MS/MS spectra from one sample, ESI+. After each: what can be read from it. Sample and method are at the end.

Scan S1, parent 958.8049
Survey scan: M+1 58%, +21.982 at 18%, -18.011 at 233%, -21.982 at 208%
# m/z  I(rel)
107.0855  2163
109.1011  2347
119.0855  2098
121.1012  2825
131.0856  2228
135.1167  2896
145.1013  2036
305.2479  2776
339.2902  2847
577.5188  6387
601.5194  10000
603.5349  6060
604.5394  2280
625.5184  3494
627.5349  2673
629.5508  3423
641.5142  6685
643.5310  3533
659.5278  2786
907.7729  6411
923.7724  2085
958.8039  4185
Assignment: Ion formula probably C59H108NO8+. RT = 624 s Energy setting: 35.
Assigned peaks: 958.8039: C59H108NO8+ (precursor); 923.7724: C59H103O7+ loss of H2O + NH3; 643.5310: C41H71O5+; 641.5142: C41H69O5+; 629.5508: C41H73O4+; 627.5349: C41H71O4+; 625.5184: C41H69O4+; 603.5349: C39H71O4+; 601.5194: C39H69O4+; 577.5188: C37H69O4+; 339.2902: C21H39O3+; 305.2479: C20H33O2+; 145.1013: C11H13+; 135.1167: C10H15+; 131.0856: C10H11+; 121.1012: C9H13+; 119.0855: C9H11+; 109.1011: C8H13+; 107.0855: C8H11+

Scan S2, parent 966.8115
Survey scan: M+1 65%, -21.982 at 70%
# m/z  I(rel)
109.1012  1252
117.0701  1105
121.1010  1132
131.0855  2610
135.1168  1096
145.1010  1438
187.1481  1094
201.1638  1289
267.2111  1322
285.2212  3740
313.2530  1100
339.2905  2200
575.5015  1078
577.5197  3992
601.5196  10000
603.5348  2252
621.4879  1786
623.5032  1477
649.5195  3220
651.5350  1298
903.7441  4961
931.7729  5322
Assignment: Ion formula probably C59H109NNaO7+. Another ion of the same compound would help confirm this. RT = 624 s Energy setting: 35.
Assigned peaks: 623.5032: C39H68NaO4+; 603.5348: C39H71O4+; 601.5196: C39H69O4+; 577.5197: C37H69O4+; 339.2905: C21H39O3+; 313.2530: C22H33O+; 285.2212: C20H29O+; 267.2111: C20H27+; 201.1638: C15H21+; 187.1481: C14H19+; 145.1010: C11H13+; 135.1168: C10H15+; 131.0855: C10H11+; 121.1010: C9H13+; 117.0701: C9H9+; 109.1012: C8H13+

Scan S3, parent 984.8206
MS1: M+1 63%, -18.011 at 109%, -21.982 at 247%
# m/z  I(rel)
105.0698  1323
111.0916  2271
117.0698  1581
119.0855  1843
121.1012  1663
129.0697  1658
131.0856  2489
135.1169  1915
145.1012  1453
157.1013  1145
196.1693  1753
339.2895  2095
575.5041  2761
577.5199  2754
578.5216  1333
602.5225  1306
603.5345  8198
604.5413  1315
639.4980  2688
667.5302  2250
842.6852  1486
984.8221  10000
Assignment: Fragments with one fitting formula: 157.1013 C12H13+, 145.1012 C11H13+, 135.1169 C10H15+, 131.0856 C10H11+, 129.0697 C10H9+, 121.1012 C9H13+, 119.0855 C9H11+, 117.0698 C9H9+, 111.0916 C6H11N2+, 105.0698 C8H9+. Formula: undetermined. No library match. RT = 624 s Energy setting: 35.

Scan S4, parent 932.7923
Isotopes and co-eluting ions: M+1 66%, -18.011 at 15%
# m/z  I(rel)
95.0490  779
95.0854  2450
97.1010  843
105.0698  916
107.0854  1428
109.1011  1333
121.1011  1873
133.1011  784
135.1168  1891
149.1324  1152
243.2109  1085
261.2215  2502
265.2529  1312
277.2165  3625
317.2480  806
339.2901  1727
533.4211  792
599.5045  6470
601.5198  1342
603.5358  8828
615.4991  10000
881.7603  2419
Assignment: Likely formula C57H102O8 ([M+NH4]+, ion C57H106NO8+). RT = 624 s Energy setting: 35.
Assigned peaks: 615.4991: C39H67O5+; 603.5358: C39H71O4+; 601.5198: C39H69O4+; 599.5045: C39H67O4+; 533.4211: C33H57O5+; 339.2901: C21H39O3+; 317.2480: C21H33O2+; 277.2165: C18H29O2+; 265.2529: C18H33O+; 261.2215: C18H29O+; 243.2109: C18H27+; 149.1324: C11H17+; 135.1168: C10H15+; 121.1011: C9H13+; 109.1011: C8H13+; 107.0854: C8H11+; 105.0698: C8H9+; 97.1010: C7H13+; 95.0854: C7H11+; 95.0490: C6H7O+

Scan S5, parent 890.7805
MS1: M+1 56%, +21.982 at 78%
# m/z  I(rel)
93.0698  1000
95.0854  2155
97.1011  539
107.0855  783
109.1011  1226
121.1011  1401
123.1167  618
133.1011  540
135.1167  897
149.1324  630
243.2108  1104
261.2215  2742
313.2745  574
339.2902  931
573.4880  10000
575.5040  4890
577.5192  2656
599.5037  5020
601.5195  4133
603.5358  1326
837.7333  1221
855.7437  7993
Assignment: Likely formula C55H100O7 ([M+NH4]+, ion C55H104NO7+). Class: Glycerolipids. RT = 625 s Energy setting: 35.
Assigned peaks: 855.7437: C55H99O6+ loss of H2O + NH3; 837.7333: C55H97O5+ loss of 2 H2O + NH3; 603.5358: C39H71O4+; 601.5195: C39H69O4+; 577.5192: C37H69O4+; 575.5040: C37H67O4+; 573.4880: C37H65O4+; 339.2902: C21H39O3+; 313.2745: C19H37O3+; 261.2215: C18H29O+; 243.2108: C18H27+; 149.1324: C11H17+; 135.1167: C10H15+; 123.1167: C9H15+; 121.1011: C9H13+; 109.1011: C8H13+; 107.0855: C8H11+; 97.1011: C7H13+; 95.0854: C7H11+; 93.0698: C7H9+

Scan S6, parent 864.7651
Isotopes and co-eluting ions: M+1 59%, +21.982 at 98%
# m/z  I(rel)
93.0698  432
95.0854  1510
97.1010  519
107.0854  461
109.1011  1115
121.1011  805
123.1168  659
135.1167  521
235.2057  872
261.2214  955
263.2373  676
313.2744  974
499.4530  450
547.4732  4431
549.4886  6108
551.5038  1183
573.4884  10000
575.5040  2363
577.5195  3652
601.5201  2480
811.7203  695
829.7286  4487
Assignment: Ion formula C53H102NO7+; adduct and structure open. RT = 625 s Energy setting: 35.
Assigned peaks: 829.7286: C53H97O6+ loss of H2O + NH3; 811.7203: C53H95O5+ loss of 2 H2O + NH3; 577.5195: C37H69O4+; 575.5040: C37H67O4+; 551.5038: C35H67O4+; 549.4886: C35H65O4+; 547.4732: C35H63O4+; 313.2744: C19H37O3+; 263.2373: C18H31O+; 261.2214: C18H29O+; 235.2057: C16H27O+; 135.1167: C10H15+; 123.1168: C9H15+; 121.1011: C9H13+; 109.1011: C8H13+; 107.0854: C8H11+; 97.1010: C7H13+; 95.0854: C7H11+; 93.0698: C7H9+

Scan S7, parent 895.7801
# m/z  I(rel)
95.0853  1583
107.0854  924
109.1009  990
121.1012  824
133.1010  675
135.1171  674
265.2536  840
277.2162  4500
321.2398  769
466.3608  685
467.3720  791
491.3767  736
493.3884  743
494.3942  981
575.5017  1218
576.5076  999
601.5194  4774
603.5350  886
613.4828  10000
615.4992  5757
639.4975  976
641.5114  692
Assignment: Fragments with one fitting formula: 135.1171 C10H15+, 121.1012 C9H13+, 109.1009 C8H13+, 107.0854 C8H11+, 95.0853 C7H11+. Formula: undetermined. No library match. The spectrum may be mixed. RT = 625 s Energy setting: 35.

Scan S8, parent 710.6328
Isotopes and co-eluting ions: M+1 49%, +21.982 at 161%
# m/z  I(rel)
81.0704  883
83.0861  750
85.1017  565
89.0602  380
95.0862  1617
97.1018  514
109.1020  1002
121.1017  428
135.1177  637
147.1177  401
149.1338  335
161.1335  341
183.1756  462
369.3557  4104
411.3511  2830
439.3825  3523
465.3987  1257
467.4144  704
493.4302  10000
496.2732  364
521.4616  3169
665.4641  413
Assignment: Ion formula C43H84NO6+; adduct and structure open. A better scan would help confirm this. RT = 625 s Energy setting: 35.

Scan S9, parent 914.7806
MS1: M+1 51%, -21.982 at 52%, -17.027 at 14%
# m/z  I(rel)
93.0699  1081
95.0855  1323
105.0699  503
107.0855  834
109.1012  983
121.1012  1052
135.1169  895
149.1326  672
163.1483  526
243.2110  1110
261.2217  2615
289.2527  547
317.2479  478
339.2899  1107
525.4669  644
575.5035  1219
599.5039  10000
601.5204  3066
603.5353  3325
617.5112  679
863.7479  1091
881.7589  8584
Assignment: Ion formula probably C57H104NO7+. RT = 625 s Energy setting: 35.
Assigned peaks: 603.5353: C39H71O4+; 601.5204: C39H69O4+; 599.5039: C39H67O4+; 575.5035: C37H67O4+; 525.4669: C36H61O2+; 339.2899: C21H39O3+; 317.2479: C21H33O2+; 289.2527: C20H33O+; 261.2217: C18H29O+; 243.2110: C18H27+; 163.1483: C12H19+; 149.1326: C11H17+; 135.1169: C10H15+; 121.1012: C9H13+; 109.1012: C8H13+; 107.0855: C8H11+; 105.0699: C8H9+; 95.0855: C7H11+; 93.0699: C7H9+

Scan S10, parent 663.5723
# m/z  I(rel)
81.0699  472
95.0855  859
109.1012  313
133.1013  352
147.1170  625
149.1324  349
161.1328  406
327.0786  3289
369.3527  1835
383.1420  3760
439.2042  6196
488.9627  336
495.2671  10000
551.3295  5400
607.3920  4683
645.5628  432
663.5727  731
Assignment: Ion formula C45H75O3+; adduct and structure open. A better scan would help confirm this. Some main peaks are unassigned, so the spectrum may be mixed. The spectrum may be mixed. RT = 626 s Energy setting: 35.

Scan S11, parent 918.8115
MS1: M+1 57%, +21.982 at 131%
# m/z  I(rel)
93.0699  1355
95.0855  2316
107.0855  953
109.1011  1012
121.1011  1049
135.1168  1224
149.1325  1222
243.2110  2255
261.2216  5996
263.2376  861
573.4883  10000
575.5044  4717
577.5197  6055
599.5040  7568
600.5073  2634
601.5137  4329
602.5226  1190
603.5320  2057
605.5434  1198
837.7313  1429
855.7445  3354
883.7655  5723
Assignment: Likely formula C57H104O7 ([M+NH4]+, ion C57H108NO7+). RT = 626 s Energy setting: 35.
Assigned peaks: 855.7445: C55H99O6+ loss of C2H9NO; 837.7313: C55H97O5+ loss of C2H11NO2; 577.5197: C37H69O4+; 575.5044: C37H67O4+; 573.4883: C37H65O4+; 263.2376: C18H31O+; 261.2216: C18H29O+; 243.2110: C18H27+; 149.1325: C11H17+; 135.1168: C10H15+; 121.1011: C9H13+; 109.1011: C8H13+; 107.0855: C8H11+; 95.0855: C7H11+; 93.0699: C7H9+

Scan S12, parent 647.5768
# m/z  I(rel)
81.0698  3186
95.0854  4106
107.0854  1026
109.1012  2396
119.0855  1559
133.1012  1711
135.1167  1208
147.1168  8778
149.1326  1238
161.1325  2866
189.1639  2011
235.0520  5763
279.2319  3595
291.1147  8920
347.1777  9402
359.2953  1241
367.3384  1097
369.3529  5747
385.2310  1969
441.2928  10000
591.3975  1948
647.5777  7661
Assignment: Fragments with one fitting formula: 161.1325 C12H17+, 149.1326 C11H17+, 147.1168 C11H15+, 135.1167 C10H15+, 119.0855 C9H11+, 109.1012 C8H13+, 107.0854 C8H11+, 95.0854 C7H11+, 81.0698 C6H9+. Formula: undetermined. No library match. The spectrum may be mixed. RT = 626 s Energy setting: 35.

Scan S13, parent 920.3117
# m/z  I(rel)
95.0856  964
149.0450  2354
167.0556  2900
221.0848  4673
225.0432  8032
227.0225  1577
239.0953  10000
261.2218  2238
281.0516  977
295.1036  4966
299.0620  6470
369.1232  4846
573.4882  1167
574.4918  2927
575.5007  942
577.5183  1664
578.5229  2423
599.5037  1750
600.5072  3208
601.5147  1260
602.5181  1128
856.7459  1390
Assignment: Fragments with one fitting formula: 95.0856 C7H11+. Formula: undetermined. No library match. The spectrum may be mixed. RT = 627 s Energy setting: 35.

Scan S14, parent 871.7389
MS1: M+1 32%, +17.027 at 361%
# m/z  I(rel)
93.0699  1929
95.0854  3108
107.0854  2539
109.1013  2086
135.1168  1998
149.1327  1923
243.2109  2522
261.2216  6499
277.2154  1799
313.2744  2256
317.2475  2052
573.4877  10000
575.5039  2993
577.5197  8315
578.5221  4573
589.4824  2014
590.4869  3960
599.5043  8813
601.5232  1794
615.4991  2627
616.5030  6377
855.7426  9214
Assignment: Ion formula probably C55H99O7+. RT = 627 s Energy setting: 35.
Assigned peaks: 615.4991: C39H67O5+; 599.5043: C39H67O4+; 589.4824: C37H65O5+; 577.5197: C37H69O4+; 575.5039: C37H67O4+; 573.4877: C37H65O4+; 317.2475: C21H33O2+; 313.2744: C19H37O3+; 277.2154: C18H29O2+; 261.2216: C18H29O+; 243.2109: C18H27+; 149.1327: C11H17+; 135.1168: C10H15+; 109.1013: C8H13+; 107.0854: C8H11+; 95.0854: C7H11+; 93.0699: C7H9+

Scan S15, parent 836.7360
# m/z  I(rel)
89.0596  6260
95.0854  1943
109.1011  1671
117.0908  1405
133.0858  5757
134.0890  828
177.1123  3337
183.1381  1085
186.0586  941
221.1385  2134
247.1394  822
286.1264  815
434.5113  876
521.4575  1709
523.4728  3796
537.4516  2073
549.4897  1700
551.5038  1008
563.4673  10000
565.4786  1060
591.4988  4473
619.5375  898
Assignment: Ion formula probably C51H98NO7+. RT = 627 s Energy setting: 35.
Assigned peaks: 591.4988: C37H67O5+; 563.4673: C35H63O5+; 551.5038: C35H67O4+; 549.4897: C35H65O4+; 537.4516: C33H61O5+; 523.4728: C33H63O4+; 521.4575: C33H61O4+; 183.1381: C11H19O2+; 117.0908: C6H13O2+; 109.1011: C8H13+; 95.0854: C7H11+

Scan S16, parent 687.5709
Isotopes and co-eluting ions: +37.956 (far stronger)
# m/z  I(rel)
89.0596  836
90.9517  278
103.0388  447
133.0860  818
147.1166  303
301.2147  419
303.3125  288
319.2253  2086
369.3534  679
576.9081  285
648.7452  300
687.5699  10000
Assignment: Probably CE 18:2;O, C45H76O3, as [M+Na]+. Another ion of the same compound would help confirm this. RT = 627 s Energy setting: 35.
Assigned peaks: 687.5699: C45H76NaO3+ (precursor); 319.2253: C18H32NaO3+; 301.2147: C18H30NaO2+; 147.1166: C11H15+; 103.0388: C4H7O3+

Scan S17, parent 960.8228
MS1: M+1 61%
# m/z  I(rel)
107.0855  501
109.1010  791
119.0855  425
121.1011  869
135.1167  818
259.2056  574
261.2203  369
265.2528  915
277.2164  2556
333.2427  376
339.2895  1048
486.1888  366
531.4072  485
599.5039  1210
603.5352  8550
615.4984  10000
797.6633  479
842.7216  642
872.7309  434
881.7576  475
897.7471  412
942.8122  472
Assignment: Ion formula probably C59H110NO8+. RT = 628 s Energy setting: 35.
Assigned peaks: 942.8122: C59H108NO7+ loss of H2O; 881.7576: C57H101O6+ loss of C2H9NO2; 872.7309: C54H98NO7+ loss of C5H12O; 842.7216: C53H96NO6+; 615.4984: C39H67O5+; 603.5352: C39H71O4+; 599.5039: C39H67O4+; 339.2895: C21H39O3+; 277.2164: C18H29O2+; 265.2528: C18H33O+; 259.2056: C18H27O+; 135.1167: C10H15+; 121.1011: C9H13+; 119.0855: C9H11+; 109.1010: C8H13+; 107.0855: C8H11+

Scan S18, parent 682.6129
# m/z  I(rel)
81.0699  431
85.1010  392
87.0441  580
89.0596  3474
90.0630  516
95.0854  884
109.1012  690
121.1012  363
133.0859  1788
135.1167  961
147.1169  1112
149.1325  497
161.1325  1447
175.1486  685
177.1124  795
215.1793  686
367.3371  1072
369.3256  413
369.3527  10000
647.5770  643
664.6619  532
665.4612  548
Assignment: Probably CE 18:2;O, C45H76O3, as [M+NH4]+. The spectrum may be mixed. RT = 628 s Energy setting: 35.
Assigned peaks: 647.5770: C45H75O2+ loss of H2O + NH3; 369.3527: C27H45+; 367.3371: C27H43+; 215.1793: C16H23+; 175.1486: C13H19+; 161.1325: C12H17+; 149.1325: C11H17+; 147.1169: C11H15+; 135.1167: C10H15+; 109.1012: C8H13+; 95.0854: C7H11+; 87.0441: C4H7O2+; 81.0699: C6H9+

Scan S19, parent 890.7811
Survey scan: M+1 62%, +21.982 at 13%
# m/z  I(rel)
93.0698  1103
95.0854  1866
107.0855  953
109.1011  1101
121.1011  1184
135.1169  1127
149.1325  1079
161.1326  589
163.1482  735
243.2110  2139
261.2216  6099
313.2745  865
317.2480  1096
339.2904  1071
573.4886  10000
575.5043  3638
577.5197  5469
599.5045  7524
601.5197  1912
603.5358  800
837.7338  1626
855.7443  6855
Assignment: Likely formula C55H100O7 ([M+NH4]+, ion C55H104NO7+). RT = 628 s Energy setting: 35.
Assigned peaks: 855.7443: C55H99O6+ loss of H2O + NH3; 837.7338: C55H97O5+ loss of 2 H2O + NH3; 603.5358: C39H71O4+; 601.5197: C39H69O4+; 577.5197: C37H69O4+; 575.5043: C37H67O4+; 573.4886: C37H65O4+; 339.2904: C21H39O3+; 317.2480: C21H33O2+; 313.2745: C19H37O3+; 261.2216: C18H29O+; 243.2110: C18H27+; 163.1482: C12H19+; 161.1326: C12H17+; 149.1325: C11H17+; 135.1169: C10H15+; 121.1011: C9H13+; 109.1011: C8H13+; 107.0855: C8H11+; 95.0854: C7H11+; 93.0698: C7H9+

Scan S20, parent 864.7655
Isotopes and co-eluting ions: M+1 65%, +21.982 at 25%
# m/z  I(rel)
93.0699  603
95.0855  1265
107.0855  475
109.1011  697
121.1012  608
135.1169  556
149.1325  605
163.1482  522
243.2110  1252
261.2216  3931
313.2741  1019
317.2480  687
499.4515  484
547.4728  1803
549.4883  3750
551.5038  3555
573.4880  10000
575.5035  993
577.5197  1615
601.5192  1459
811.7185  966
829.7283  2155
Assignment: Ion formula C53H102NO7+; adduct and structure open. RT = 628 s Energy setting: 35.
Assigned peaks: 829.7283: C53H97O6+ loss of H2O + NH3; 811.7185: C53H95O5+ loss of 2 H2O + NH3; 577.5197: C37H69O4+; 575.5035: C37H67O4+; 551.5038: C35H67O4+; 549.4883: C35H65O4+; 547.4728: C35H63O4+; 317.2480: C21H33O2+; 313.2741: C19H37O3+; 261.2216: C18H29O+; 243.2110: C18H27+; 163.1482: C12H19+; 149.1325: C11H17+; 135.1169: C10H15+; 121.1012: C9H13+; 109.1011: C8H13+; 107.0855: C8H11+; 95.0855: C7H11+; 93.0699: C7H9+

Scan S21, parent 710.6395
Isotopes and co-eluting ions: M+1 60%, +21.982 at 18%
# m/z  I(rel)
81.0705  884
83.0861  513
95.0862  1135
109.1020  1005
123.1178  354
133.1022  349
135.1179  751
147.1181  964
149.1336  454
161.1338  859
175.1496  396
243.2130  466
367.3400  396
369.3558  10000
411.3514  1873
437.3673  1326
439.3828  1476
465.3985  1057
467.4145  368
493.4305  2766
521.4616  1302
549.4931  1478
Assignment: Fragments with one fitting formula: 83.0861 C6H11+, 81.0705 C6H9+. Formula: undetermined. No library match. RT = 628 s Energy setting: 35.

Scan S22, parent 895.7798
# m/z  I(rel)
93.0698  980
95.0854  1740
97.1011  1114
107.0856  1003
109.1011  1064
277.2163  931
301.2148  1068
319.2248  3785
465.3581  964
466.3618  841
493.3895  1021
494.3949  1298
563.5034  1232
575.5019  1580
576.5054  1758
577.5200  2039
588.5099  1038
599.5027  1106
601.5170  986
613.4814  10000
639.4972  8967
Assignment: Fragments with one fitting formula: 109.1011 C8H13+, 107.0856 C8H11+, 97.1011 C7H13+, 95.0854 C7H11+, 93.0698 C7H9+. Formula: undetermined. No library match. The spectrum may be mixed. RT = 629 s Energy setting: 35.

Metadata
Organism or sample type: Homo sapiens
MS platform: Obitrap ID-X Tribrid
Study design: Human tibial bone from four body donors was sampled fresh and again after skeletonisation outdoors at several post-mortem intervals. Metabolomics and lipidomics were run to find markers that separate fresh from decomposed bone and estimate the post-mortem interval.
Decomposition stage: Fresh
Time: 2-10 days (fresh, pre-placement)
Material: tibial bone
Clinical group: deceased body donor
Method: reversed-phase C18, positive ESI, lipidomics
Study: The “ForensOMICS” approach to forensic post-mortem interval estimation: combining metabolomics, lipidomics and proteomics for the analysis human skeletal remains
